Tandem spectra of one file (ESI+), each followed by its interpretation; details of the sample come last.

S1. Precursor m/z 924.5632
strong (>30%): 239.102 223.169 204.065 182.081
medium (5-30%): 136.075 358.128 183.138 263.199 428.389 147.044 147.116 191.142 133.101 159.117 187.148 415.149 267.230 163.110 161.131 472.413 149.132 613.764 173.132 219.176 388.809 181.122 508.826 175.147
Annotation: Unassigned. RT 17.5 min.

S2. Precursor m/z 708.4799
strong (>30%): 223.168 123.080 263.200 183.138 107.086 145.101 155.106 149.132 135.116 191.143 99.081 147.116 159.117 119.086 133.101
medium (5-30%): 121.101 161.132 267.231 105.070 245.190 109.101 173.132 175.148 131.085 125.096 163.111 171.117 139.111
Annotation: Fragments with one fitting formula: 159.117 C12H15+, 119.086 C9H11+, 109.101 C8H13+, 107.086 C8H11+, 105.070 C8H9+, 99.081 C6H11O+. RT 21.3 min.

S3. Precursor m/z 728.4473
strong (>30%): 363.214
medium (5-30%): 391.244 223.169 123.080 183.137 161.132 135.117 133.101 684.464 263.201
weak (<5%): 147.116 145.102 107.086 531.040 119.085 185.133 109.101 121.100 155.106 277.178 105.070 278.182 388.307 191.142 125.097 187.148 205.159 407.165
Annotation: Unknown. RT 17.3 min.

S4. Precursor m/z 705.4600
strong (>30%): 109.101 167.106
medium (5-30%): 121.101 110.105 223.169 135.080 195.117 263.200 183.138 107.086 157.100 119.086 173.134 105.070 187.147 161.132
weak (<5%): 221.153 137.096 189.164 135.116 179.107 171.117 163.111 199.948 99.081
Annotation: Fragments with one fitting formula: 173.134 C13H17+, 119.086 C9H11+, 109.101 C8H13+, 107.086 C8H11+, 105.070 C8H9+. RT 18.4 min.

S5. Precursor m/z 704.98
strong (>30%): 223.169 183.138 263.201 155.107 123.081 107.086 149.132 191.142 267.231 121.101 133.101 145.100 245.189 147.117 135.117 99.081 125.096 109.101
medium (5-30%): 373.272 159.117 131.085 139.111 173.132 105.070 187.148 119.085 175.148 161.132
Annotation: Fragments with one fitting formula: 119.085 C9H11+, 109.101 C8H13+, 107.086 C8H11+, 105.070 C8H9+, 99.081 C6H11O+. RT 17.7 min.

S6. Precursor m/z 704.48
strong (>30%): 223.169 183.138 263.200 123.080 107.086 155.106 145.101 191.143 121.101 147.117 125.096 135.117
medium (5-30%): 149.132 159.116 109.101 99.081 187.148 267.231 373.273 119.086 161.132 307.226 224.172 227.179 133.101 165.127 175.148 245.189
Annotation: Fragments with one fitting formula: 119.086 C9H11+, 109.101 C8H13+, 107.086 C8H11+, 99.081 C6H11O+. RT 17.7 min.

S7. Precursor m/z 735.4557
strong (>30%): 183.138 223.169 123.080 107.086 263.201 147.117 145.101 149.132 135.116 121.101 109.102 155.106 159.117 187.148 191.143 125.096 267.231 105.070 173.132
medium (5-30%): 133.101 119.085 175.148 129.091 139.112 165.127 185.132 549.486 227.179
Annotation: Fragments with one fitting formula: 119.085 C9H11+, 109.102 C8H13+, 107.086 C8H11+, 105.070 C8H9+. RT 21.9 min.

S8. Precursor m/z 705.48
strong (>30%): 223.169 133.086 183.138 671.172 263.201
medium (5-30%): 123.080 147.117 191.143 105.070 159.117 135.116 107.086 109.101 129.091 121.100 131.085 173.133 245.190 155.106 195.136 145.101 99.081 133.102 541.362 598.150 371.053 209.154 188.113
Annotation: Fragments with one fitting formula: 173.133 C13H17+, 159.117 C12H15+, 131.085 C10H11+, 109.101 C8H13+, 107.086 C8H11+, 99.081 C6H11O+. RT 19.1 min.

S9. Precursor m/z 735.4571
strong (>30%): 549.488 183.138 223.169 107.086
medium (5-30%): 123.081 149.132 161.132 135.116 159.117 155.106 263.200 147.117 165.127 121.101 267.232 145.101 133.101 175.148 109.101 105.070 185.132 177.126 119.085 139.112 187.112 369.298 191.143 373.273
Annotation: Fragments with one fitting formula: 119.085 C9H11+, 109.101 C8H13+, 107.086 C8H11+, 105.070 C8H9+. RT 17.1 min.

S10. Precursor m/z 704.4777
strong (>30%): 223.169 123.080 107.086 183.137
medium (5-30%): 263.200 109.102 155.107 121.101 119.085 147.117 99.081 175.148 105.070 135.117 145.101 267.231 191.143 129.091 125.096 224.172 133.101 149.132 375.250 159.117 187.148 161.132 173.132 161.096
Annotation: Fragments with one fitting formula: 159.117 C12H15+, 119.085 C9H11+, 109.102 C8H13+, 107.086 C8H11+, 105.070 C8H9+, 99.081 C6H11O+. RT 19.0 min.

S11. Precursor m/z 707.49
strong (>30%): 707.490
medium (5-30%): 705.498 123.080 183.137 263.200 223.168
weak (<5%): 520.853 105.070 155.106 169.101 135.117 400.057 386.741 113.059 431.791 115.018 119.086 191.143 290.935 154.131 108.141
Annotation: Fragments with one fitting formula: 119.086 C9H11+, 105.070 C8H9+. RT 19.1 min.

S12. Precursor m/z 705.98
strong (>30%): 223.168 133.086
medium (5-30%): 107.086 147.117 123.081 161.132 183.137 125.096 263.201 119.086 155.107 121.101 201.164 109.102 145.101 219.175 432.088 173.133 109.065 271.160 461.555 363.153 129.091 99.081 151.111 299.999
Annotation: Fragments with one fitting formula: 173.133 C13H17+, 119.086 C9H11+, 109.102 C8H13+, 107.086 C8H11+, 99.081 C6H11O+. RT 19.1 min.

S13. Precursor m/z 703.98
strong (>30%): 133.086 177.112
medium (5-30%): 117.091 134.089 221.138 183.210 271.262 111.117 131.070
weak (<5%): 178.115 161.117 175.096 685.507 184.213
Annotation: Fragments with one fitting formula: 111.117 C8H15+. RT 20.3 min.

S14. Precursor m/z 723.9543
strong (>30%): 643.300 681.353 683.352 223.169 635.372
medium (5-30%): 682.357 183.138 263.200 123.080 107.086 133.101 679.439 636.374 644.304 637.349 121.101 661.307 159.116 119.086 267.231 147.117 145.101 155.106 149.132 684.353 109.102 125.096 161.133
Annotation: Fragments with one fitting formula: 119.086 C9H11+, 109.102 C8H13+, 107.086 C8H11+. RT 21.5 min.

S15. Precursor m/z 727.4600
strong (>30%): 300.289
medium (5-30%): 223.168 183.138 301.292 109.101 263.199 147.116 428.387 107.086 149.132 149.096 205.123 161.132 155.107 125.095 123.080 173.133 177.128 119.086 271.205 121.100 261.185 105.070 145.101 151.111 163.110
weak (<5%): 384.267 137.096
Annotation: Fragments with one fitting formula: 173.133 C13H17+, 119.086 C9H11+, 109.101 C8H13+, 107.086 C8H11+, 105.070 C8H9+. RT 17.4 min.

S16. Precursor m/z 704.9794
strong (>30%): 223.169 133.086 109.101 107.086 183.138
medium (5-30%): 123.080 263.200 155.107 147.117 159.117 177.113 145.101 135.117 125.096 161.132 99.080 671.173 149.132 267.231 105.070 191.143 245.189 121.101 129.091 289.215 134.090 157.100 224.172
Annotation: Fragments with one fitting formula: 159.117 C12H15+, 109.101 C8H13+, 107.086 C8H11+, 105.070 C8H9+. RT 19.1 min.

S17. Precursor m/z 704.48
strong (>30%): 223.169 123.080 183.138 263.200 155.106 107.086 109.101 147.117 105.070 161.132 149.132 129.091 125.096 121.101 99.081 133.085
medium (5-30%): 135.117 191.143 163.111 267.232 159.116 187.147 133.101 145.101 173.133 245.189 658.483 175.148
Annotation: Fragments with one fitting formula: 173.133 C13H17+, 109.101 C8H13+, 107.086 C8H11+, 105.070 C8H9+, 99.081 C6H11O+. RT 21.4 min.

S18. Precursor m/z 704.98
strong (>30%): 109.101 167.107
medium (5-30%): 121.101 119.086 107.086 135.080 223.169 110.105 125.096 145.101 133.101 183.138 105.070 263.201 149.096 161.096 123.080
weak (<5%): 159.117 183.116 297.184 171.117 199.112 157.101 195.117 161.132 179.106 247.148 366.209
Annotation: Fragments with one fitting formula: 119.086 C9H11+, 109.101 C8H13+, 107.086 C8H11+, 105.070 C8H9+. RT 18.4 min.

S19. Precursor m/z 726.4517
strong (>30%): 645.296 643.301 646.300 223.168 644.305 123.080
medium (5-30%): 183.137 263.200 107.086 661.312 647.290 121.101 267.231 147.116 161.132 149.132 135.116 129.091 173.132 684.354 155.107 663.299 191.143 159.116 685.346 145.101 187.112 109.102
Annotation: Fragments with one fitting formula: 109.102 C8H13+, 107.086 C8H11+. RT 21.5 min.

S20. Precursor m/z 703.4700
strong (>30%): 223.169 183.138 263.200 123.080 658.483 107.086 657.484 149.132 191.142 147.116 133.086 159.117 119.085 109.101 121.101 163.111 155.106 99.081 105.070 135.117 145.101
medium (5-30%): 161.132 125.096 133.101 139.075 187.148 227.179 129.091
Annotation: Fragments with one fitting formula: 159.117 C12H15+, 119.085 C9H11+, 109.101 C8H13+, 107.086 C8H11+, 105.070 C8H9+, 99.081 C6H11O+. RT 21.5 min.

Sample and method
Organism: Theonella swinhoei
MS platform: Q Exactive
Preparation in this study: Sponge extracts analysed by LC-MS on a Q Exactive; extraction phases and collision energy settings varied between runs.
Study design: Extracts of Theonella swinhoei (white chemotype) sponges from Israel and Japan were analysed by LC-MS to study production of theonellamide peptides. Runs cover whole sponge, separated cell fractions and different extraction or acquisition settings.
Study: Theonella swinhoei (white chemotype)
Accession: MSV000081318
